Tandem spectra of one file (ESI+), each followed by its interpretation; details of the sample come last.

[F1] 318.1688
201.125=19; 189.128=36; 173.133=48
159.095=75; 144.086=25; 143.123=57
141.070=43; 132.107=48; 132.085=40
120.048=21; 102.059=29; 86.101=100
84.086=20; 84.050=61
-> Best ion formula, uncertain: C13H24N3O6+. This spectrum alone may not be enough to confirm it. Some main peaks are unassigned, so the spectrum may be mixed. tR 1.3 min.

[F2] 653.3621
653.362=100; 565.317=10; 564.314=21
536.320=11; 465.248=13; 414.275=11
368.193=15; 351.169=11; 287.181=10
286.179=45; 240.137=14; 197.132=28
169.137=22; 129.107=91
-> Ion C29H49N8O9+, likely [M+H]+ of C29H48N8O9; structure open. Estimated probability 0.96. tR 1.3 min.
Annotated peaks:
653.362 C29H49N8O9+ (precursor)
564.314 C26H42N7O7+ (C3H7NO2 lost)
536.320 C25H42N7O6+ (C4H7NO3 lost)
197.132 C15H17+
Candidates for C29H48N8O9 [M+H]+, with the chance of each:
CC(NC(=O)C(NC(=O)C1CCCN1C(=O)C(CCCCN)NC(=O)C(CCC(N)=O)NC(=O)C1CCC(=O)N1)C(C)C)C(=O)O (in silico) 0.14
none of these 0.86

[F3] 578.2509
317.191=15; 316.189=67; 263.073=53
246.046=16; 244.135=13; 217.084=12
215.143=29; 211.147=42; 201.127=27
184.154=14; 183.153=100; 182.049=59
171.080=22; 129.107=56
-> Ion C23H40N5O10S+, likely [M+H]+ of C23H39N5O10S; structure open. Likely class: Polypeptides. Estimated probability 0.91. tR 1.4 min.
Annotated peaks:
215.143 C15H19O+
211.147 C16H19+
201.127 C14H17O+
171.080 C12H11O+

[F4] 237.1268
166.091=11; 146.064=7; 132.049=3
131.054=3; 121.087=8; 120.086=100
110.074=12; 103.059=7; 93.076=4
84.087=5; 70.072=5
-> Candidate ion formulas, none certain: C9H21N2O3S+ 0.43. tR 1.4 min.

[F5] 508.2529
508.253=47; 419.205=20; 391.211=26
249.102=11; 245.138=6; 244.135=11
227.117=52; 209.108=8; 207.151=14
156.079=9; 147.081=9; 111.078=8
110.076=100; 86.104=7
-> Best ion formula, uncertain: C22H34N7O7+. Another ion of the same compound would help confirm this. Estimated probability 0.75. tR 1.4 min.
Annotated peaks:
508.253 C22H34N7O7+ (precursor)
419.205 C19H27N6O5+ (C3H7NO2 lost)
391.211 C18H27N6O4+ (C4H7NO3 lost)
249.102 C16H13N2O+
209.108 C14H13N2+
207.151 C12H19N2O+
156.079 C11H10N+
147.081 C10H11O+

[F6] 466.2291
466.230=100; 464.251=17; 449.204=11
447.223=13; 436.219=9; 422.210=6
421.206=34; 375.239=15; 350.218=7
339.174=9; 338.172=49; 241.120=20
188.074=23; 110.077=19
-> Ion C19H33N5NaO7+, likely [M+Na]+ of C19H33N5O7; structure open. Estimated probability 0.76. tR 1.4 min.
Annotated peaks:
466.230 C19H33N5NaO7+ (precursor)
449.204 C19H30N4NaO7+ (NH3 lost)
436.219 C18H31N5NaO6+ (CH2O lost)
421.206 C18H30N4NaO6+ (CH3NO lost)
375.239 C18H32N4NaO3+ (CHNO4 lost)

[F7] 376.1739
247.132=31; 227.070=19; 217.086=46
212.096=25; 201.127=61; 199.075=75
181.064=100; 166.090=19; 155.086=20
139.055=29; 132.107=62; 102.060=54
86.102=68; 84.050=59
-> Neutral losses: C5H7NO3 to 247.132. tR 1.5 min.

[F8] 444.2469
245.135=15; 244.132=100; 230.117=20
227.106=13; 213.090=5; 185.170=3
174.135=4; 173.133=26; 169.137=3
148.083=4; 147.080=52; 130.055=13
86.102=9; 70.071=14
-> Ion C19H34N5O7+, likely [M+H]+ of C19H33N5O7; structure open. Another ion of the same compound would help confirm this. Estimated probability 0.73. tR 1.5 min.
Annotated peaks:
230.117 C14H16NO2+
173.133 C13H17+
147.080 C10H11O+

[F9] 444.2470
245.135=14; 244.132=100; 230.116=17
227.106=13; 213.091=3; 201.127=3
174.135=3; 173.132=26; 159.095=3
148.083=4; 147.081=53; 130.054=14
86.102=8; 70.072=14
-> Ion C19H34N5O7+, likely [M+H]+ of C19H33N5O7; structure open. A better scan would help confirm this. Estimated probability 0.83. tR 1.5 min.
Annotated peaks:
244.132 C15H18NO2+
227.106 C15H15O2+
173.132 C13H17+
147.081 C10H11O+
Candidates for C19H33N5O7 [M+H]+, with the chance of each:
CCC(C)C(NC(=O)C(N)CO)C(=O)N1CCCC1C(=O)NC(CCC(N)=O)C(=O)O (in silico) 0.10
CC(C)CC(NC(=O)C(N)CO)C(=O)N1CCCC1C(=O)NC(CCC(N)=O)C(=O)O (in silico) 0.05
none of these 0.85

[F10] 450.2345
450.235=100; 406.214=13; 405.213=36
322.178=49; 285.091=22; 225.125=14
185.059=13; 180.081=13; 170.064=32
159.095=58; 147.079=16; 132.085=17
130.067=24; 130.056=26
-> Best ion formula, uncertain: C19H33N5NaO6+. A better scan would help confirm this. Estimated probability 0.79. tR 1.6 min.
Annotated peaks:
450.235 C19H33N5NaO6+ (precursor)
405.213 C18H30N4NaO5+ (CH3NO lost)
322.178 C16H24N3O4+ (C3H9N2NaO2 lost)
180.081 C13H10N+
130.067 C9H8N+

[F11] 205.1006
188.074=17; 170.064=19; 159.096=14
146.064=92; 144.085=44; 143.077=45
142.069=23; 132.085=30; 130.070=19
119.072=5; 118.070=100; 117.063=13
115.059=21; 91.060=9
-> Ion C11H13N2O2+, likely [M+H]+ of C11H12N2O2; structure open. Some main peaks are unassigned, so the spectrum may be mixed. tR 1.6 min.

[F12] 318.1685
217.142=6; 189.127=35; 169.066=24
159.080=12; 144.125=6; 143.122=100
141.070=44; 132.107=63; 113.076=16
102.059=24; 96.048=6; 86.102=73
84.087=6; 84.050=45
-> Best ion formula, uncertain: C13H24N3O6+. This spectrum alone may not be enough to confirm it. Some main peaks are unassigned, so the spectrum may be mixed. tR 1.6 min.

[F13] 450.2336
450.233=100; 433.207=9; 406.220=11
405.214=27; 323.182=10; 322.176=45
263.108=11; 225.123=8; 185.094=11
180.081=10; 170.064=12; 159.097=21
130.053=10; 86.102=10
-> Ion C19H33N5NaO6+, likely [M+Na]+ of C19H33N5O6; structure open. A better scan would help confirm this. Estimated probability 0.74. tR 1.6 min.
Annotated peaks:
450.233 C19H33N5NaO6+ (precursor)
433.207 C19H30N4NaO6+ (NH3 lost)
405.214 C18H30N4NaO5+ (CH3NO lost)
180.081 C13H10N+

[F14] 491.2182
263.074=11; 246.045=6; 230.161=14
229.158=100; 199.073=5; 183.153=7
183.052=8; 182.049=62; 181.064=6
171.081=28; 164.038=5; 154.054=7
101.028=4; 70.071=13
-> Ion C20H35N4O8S+, likely [M+H]+ of C20H34N4O8S; structure open. A better scan would help confirm this. Estimated probability 0.92. tR 1.7 min.
Annotated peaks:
246.045 C9H12NO5S+
229.158 C16H21O+
199.073 C8H11N2O4+
182.049 C5H12NO4S+
171.081 C12H11O+
164.038 C5H10NO3S+
154.054 C4H12NO3S+

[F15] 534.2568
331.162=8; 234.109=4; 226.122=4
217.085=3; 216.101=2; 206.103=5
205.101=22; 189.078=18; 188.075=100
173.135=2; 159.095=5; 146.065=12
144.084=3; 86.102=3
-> Ion C25H36N5O8+, likely [M+H]+ of C25H35N5O8; structure open. tR 1.7 min.

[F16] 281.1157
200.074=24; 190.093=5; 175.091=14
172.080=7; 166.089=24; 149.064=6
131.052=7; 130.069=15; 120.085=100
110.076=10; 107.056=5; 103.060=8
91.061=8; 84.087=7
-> Likely Asp-Phe, NC(CC(=O)O)C(=O)NC(Cc1ccccc1)C(=O)O or a close isomer (C13H16N2O5, [M+H]+). Some main peaks are unassigned, so the spectrum may be mixed. tR 1.7 min.

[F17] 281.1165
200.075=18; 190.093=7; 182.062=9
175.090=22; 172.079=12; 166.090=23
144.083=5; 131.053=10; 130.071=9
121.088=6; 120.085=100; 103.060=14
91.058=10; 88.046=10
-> Likely Asp-Phe, NC(CC(=O)O)C(=O)NC(Cc1ccccc1)C(=O)O or a close isomer (C13H16N2O5, [M+H]+). tR 1.8 min.

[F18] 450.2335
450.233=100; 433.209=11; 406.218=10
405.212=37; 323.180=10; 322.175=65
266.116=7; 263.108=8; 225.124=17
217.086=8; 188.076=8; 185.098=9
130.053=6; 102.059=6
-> Ion C19H33N5NaO6+, likely [M+Na]+ of C19H33N5O6; structure open. Estimated probability 0.80. tR 1.9 min.
Annotated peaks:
450.233 C19H33N5NaO6+ (precursor)
433.209 C19H30N4NaO6+ (NH3 lost)
405.212 C18H30N4NaO5+ (CH3NO lost)
217.086 C13H13O3+
185.098 C13H13O+

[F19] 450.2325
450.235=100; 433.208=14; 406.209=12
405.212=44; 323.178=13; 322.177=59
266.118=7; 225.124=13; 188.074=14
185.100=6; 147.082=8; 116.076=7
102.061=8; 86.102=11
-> Ion C19H33N5NaO6+, likely [M+Na]+ of C19H33N5O6; structure open. A better scan would help confirm this. Estimated probability 0.87. tR 2.0 min.
Annotated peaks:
450.235 C19H33N5NaO6+ (precursor)
433.208 C19H30N4NaO6+ (NH3 lost)
405.212 C18H30N4NaO5+ (CH3NO lost)
266.118 C17H16NO2+ (C2H17N4NaO4 lost)
185.100 C5H14N4NaO2+
147.082 C10H11O+
Candidates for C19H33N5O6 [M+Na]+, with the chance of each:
CC(C)CC(NC(=O)C(C)N)C(=O)N1CCCC1C(=O)NC(CCC(N)=O)C(=O)O (in silico) 0.11
CCC(C)C(NC(=O)C(C)N)C(=O)N1CCCC1C(=O)NC(CCC(N)=O)C(=O)O (in silico) 0.04
none of these 0.85

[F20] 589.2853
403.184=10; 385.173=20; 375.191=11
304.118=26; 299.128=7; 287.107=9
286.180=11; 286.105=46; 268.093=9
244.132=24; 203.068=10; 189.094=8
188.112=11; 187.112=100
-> Best ion formula, uncertain: C24H41N6O11+. Estimated probability 0.55. tR 2.0 min.
Annotated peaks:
286.180 C18H24NO2+
268.093 C11H14N3O5+
244.132 C15H18NO2+
187.112 C13H15O+

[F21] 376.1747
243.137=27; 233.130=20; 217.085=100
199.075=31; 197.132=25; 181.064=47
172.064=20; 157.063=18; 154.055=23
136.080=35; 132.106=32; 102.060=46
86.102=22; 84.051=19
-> Best ion formula, uncertain: C15H26N3O8+. This spectrum alone may not be enough to confirm it. Estimated probability 0.65. tR 2.0 min.
Annotated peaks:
233.130 C13H17N2O2+ (C2H9NO6 lost)
217.085 C13H13O3+ (C2H13N3O5 lost)
199.075 C13H11O2+ (C2H15N3O6 lost)
181.064 C13H9O+ (C2H17N3O7 lost)
Candidates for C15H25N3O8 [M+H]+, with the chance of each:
Leu-Asp-Glu, CC(C)CC(N)C(=O)NC(CC(=O)O)C(=O)NC(CCC(=O)O)C(=O)O 0.05
Leu-Glu-Asp, CC(C)CC(N)C(=O)NC(CCC(=O)O)C(=O)NC(CC(=O)O)C(=O)O 0.05
none of these 0.90

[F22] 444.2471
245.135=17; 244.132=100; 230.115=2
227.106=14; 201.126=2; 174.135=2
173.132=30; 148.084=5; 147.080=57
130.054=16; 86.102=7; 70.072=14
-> Ion C19H34N5O7+, likely [M+H]+ of C19H33N5O7; structure open. A better scan would help confirm this. Estimated probability 0.91. tR 2.0 min.
Annotated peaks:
244.132 C15H18NO2+
227.106 C15H15O2+
173.132 C13H17+
147.080 C10H11O+
Candidates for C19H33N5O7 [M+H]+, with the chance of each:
CCC(C)C(NC(=O)C(N)CO)C(=O)N1CCCC1C(=O)NC(CCC(N)=O)C(=O)O (in silico) 0.11
CC(C)CC(NC(=O)C(N)CO)C(=O)N1CCCC1C(=O)NC(CCC(N)=O)C(=O)O (in silico) 0.06
none of these 0.83

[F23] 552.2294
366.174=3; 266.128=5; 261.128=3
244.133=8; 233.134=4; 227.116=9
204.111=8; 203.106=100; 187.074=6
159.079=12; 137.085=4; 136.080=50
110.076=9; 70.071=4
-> [M+H]+ of C24H33N5O10; a weak lead is CC(NC(=O)C(N)CC(=O)O)C(=O)NC(Cc1ccc(O)cc1)C(=O)N1CCCC1C(=O)NC(CO)C(=O)O or something close to it. Likely class: Polypeptides. Estimated probability 0.53. tR 2.1 min.
Annotated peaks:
244.133 C15H18NO2+
233.134 C18H17+
203.106 C13H15O2+
187.074 C12H11O2+
Candidates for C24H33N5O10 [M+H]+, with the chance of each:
CC(NC(=O)C(N)CC(=O)O)C(=O)NC(Cc1ccc(O)cc1)C(=O)N1CCCC1C(=O)NC(CO)C(=O)O 0.53
none of these 0.47

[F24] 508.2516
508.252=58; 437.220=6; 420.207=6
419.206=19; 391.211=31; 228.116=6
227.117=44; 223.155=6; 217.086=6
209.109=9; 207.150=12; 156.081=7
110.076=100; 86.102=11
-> Best ion formula, uncertain: C22H34N7O7+. Another ion of the same compound would help confirm this. tR 2.1 min.

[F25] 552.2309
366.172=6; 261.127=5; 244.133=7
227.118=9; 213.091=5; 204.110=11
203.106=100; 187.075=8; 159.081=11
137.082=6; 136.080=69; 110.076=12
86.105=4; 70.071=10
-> [M+H]+ of C24H33N5O10; a weak lead is CC(NC(=O)C(N)CC(=O)O)C(=O)NC(Cc1ccc(O)cc1)C(=O)N1CCCC1C(=O)NC(CO)C(=O)O or something close to it. Estimated probability 0.53. tR 2.2 min.
Annotated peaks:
366.172 C22H24NO4+ (C2H10N4O6 lost)
261.127 C19H17O+
244.133 C15H18NO2+
227.118 C14H15N2O+
213.091 C14H13O2+
203.106 C13H15O2+
187.075 C12H11O2+
159.081 C11H11O+
Candidates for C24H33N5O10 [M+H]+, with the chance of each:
CC(NC(=O)C(N)CC(=O)O)C(=O)NC(Cc1ccc(O)cc1)C(=O)N1CCCC1C(=O)NC(CO)C(=O)O 0.53
none of these 0.47

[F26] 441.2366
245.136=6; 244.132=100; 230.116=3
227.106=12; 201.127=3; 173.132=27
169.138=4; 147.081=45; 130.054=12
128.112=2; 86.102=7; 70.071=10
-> Ion C20H33N4O7+, likely [M+H]+ of C20H32N4O7; structure open. Estimated probability 0.82. tR 2.2 min.
Annotated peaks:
227.106 C15H15O2+
173.132 C13H17+
147.081 C10H11O+

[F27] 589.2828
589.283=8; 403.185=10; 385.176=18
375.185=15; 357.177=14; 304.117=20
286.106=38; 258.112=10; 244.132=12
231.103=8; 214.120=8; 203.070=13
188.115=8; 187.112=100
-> Best ion formula, uncertain: C24H41N6O11+. Estimated probability 0.75. tR 2.2 min.
Annotated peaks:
589.283 C24H41N6O11+ (precursor)
258.112 C15H16NO3+
203.070 C12H11O3+
187.112 C13H15O+

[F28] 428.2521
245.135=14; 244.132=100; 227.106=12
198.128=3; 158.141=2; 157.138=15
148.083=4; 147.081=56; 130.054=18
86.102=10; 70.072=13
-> Best ion formula, uncertain: C19H34N5O6+. Estimated probability 0.62. tR 2.2 min.
Annotated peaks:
227.106 C15H15O2+
147.081 C10H11O+
Candidates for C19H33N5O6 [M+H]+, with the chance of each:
CCC(C)C(NC(=O)C(C)N)C(=O)N1CCCC1C(=O)NC(CCC(N)=O)C(=O)O (in silico) 0.09
CC(C)CC(NC(=O)C(C)N)C(=O)N1CCCC1C(=O)NC(CCC(N)=O)C(=O)O (in silico) 0.04
none of these 0.87

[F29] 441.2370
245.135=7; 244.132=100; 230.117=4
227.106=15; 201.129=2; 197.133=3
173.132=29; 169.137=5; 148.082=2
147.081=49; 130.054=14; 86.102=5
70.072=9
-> Ion C20H33N4O7+, likely [M+H]+ of C20H32N4O7; structure open. Estimated probability 0.82. tR 2.2 min.
Annotated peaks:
244.132 C15H18NO2+ (C5H15N3O5 lost)
227.106 C15H15O2+
173.132 C13H17+
147.081 C10H11O+

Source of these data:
Source: Staphylococcus aureus
Mass spectrometer: maXis
Preparation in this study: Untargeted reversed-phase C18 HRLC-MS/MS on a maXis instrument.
Medium: RPMI
Method: RP-C18 untargeted LC-MS/MS, maXis
Data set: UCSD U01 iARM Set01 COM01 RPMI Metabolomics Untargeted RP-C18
Keywords: UCSD U01
